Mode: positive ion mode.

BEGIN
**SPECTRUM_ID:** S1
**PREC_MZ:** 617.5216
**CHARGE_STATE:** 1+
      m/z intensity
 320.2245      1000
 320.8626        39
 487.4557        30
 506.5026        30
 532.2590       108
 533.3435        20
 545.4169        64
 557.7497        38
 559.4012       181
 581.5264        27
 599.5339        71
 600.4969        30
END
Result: Ion formula probably C36H70N2NaO4+. This ion alone may not settle the call. Retention 819 s.

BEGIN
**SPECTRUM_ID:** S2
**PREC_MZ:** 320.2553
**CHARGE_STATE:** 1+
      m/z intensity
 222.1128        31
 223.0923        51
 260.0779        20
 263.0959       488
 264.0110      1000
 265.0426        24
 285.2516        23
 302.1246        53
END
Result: Ion formula probably C18H35NNaO2+. This ion alone may not settle the call. Retention 826 s.

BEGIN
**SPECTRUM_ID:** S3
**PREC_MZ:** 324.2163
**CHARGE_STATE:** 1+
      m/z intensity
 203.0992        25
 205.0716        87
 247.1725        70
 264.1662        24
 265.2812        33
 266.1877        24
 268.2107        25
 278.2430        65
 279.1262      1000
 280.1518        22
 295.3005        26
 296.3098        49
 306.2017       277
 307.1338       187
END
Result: Ion formula probably C18H30NO4+. Some main peaks are unassigned, so the spectrum may be mixed. Retention 829 s.

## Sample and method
Sample origin: Homo sapiens
MS platform: LTQ Orbitrap Velos
Time: 18 hours
Treatment: MERS-CoV delta4b mutant infection
Method: lipidomics, positive mode
Material: Calu-3 2B4 cells
Study: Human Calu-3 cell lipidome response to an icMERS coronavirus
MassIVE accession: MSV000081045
